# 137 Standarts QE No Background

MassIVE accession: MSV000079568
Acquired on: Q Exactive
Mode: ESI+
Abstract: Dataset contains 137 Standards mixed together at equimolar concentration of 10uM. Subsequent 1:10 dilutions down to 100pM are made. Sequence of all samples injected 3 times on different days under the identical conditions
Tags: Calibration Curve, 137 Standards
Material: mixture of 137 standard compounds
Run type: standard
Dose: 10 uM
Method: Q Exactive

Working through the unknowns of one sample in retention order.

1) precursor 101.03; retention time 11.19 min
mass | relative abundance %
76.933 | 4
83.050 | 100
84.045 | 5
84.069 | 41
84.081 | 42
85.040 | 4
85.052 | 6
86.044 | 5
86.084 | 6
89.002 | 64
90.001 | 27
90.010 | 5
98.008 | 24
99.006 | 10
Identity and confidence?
No annotation.

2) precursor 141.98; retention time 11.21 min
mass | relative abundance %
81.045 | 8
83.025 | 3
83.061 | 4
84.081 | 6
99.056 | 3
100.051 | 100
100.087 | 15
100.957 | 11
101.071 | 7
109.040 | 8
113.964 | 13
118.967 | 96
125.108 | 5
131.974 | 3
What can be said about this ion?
Unassigned.

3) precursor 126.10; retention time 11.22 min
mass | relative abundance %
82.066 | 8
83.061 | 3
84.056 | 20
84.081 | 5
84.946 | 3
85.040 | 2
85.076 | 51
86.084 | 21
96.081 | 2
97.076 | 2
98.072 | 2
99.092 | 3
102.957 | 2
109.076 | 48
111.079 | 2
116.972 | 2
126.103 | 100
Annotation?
Unassigned.

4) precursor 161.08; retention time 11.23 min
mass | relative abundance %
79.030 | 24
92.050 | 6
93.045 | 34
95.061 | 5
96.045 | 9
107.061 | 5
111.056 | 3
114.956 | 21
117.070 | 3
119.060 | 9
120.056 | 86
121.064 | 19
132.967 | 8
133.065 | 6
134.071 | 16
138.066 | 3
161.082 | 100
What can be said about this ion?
Fragments with one fitting formula: 134.071 C7H8N3+, 96.045 C5H6NO+, 95.061 C5H7N2+, 92.050 C6H6N+.

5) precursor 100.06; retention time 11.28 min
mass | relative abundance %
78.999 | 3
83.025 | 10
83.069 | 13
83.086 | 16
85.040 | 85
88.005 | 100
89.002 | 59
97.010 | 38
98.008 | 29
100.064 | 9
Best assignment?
No annotation.

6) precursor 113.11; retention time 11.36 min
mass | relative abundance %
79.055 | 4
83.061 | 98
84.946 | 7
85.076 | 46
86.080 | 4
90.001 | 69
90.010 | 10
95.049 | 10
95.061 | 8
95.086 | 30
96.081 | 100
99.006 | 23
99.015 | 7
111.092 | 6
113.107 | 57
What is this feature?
Unknown.

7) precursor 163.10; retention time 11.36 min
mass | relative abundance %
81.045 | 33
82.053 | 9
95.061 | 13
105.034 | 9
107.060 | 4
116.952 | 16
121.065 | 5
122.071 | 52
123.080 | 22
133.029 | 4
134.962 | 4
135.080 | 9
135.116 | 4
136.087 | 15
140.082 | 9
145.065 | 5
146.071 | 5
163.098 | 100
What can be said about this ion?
Fragments with one fitting formula: 95.061 C5H7N2+, 81.045 C4H5N2+.

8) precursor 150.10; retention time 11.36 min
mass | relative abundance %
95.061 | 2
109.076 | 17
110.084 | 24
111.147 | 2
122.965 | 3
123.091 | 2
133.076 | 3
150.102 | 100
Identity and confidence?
No confident match or formula.

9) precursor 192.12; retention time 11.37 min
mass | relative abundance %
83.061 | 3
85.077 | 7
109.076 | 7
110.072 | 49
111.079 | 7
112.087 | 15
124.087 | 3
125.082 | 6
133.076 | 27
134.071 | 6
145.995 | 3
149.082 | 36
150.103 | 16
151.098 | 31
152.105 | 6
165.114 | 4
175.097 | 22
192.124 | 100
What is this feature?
Unknown.

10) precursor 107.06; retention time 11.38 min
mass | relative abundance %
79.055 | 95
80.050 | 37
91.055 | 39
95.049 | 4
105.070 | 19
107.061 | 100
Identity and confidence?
Fragments with one fitting formula: 80.050 C5H6N+, 79.055 C6H7+.

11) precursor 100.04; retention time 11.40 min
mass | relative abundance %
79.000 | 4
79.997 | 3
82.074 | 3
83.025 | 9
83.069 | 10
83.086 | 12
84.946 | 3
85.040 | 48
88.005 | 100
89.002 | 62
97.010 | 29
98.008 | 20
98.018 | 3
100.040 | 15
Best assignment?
Unknown.

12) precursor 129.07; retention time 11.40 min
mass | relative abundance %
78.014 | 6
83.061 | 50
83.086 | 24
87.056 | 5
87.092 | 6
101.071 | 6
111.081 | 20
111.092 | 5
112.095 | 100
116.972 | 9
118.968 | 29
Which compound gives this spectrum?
No confident match or formula.

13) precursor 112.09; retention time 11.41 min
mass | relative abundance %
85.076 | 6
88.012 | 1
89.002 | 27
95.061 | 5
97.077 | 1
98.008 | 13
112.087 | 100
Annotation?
Unassigned.

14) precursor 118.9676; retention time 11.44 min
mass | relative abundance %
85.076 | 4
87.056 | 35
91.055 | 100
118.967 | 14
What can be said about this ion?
Unassigned.

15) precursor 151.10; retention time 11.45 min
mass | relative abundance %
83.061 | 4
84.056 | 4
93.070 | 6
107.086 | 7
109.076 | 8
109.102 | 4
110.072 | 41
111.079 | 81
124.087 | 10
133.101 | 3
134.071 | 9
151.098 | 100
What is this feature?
Fragments with one fitting formula: 109.076 C6H9N2+, 107.086 C8H11+, 93.070 C7H9+.
